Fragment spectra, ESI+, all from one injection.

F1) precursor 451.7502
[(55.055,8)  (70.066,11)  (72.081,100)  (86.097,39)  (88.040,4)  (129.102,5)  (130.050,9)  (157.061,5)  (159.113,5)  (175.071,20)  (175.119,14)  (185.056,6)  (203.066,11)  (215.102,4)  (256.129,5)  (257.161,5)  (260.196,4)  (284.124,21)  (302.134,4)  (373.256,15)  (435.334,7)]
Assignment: By mass alone: 130.050 C5H8NO3+, 86.097 C5H12N+, 72.081 C4H10N+, 70.066 C4H8N+, 55.055 C4H7+. Possible markers: 86.097 (leucine or isoleucine immonium). No formula scored well. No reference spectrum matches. It comes off at 743 s.

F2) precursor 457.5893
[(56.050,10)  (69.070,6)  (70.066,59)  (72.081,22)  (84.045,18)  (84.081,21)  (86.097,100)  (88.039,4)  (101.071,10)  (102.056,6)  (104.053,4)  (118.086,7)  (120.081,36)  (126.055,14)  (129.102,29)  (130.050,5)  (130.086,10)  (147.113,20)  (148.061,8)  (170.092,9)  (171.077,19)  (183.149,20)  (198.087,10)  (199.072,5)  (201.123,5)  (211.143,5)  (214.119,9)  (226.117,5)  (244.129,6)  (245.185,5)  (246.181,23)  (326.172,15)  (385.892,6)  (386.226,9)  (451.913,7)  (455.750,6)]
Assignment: By mass alone: 171.077 C7H11N2O3+, 147.113 C6H15N2O2+, 130.086 C6H12NO2+, 129.102 C6H13N2O+, 120.081 C8H10N+, 118.086 C5H12NO2+, 102.056 C4H8NO2+, 101.071 C4H9N2O+, 86.097 C5H12N+, 84.081 C5H10N+, 84.045 C4H6NO+, 72.081 C4H10N+, 70.066 C4H8N+, 69.070 C5H9+, 56.050 C3H6N+. Possible markers: 120.081 (phenylalanine immonium), 86.097 (leucine or isoleucine immonium), 84.081 (lysine or pipecolate immonium). No formula scored well. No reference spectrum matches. It comes off at 740 s.

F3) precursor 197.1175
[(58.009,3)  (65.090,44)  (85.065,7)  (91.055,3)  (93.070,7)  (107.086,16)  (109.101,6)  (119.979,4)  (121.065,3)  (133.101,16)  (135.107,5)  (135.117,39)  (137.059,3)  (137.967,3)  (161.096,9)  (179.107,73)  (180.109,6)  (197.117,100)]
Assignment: Likely Loliolide, CC1(C)CC(O)CC2(C)OC(=O)C=C12 (C11H16O3, [M+H]+). Class: Benzofurans. Confidence 0.81. It comes off at 740 s.
Peaks:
85.065 C5H9O+
91.055 C7H7+
93.070 C7H9+
107.086 C8H11+ loss of C3H6O3
109.101 C8H13+ loss of C3H4O3
121.065 C8H9O+ loss of C3H8O2
133.101 C10H13+ loss of CH2O2 + H2O
135.117 C10H15+ loss of CH2O3
137.059 C8H9O2+ loss of C3H8O
161.096 C11H13O+ loss of 2 H2O
179.107 C11H15O2+ loss of H2O
197.117 C11H17O3+ precursor
Possible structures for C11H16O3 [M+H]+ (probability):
Loliolide, CC1(C)CC(O)CC2(C)OC(=O)C=C12 (0.81)
none of these (0.19)

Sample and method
Organism or sample type: Pavona decussata
MS platform: ThermoTM Q-ExactiveTM mass spectrometer
Preparation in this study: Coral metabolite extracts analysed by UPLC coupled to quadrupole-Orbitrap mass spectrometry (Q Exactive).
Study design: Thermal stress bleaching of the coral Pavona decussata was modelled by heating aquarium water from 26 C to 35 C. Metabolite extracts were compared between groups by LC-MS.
Material: coral
Title: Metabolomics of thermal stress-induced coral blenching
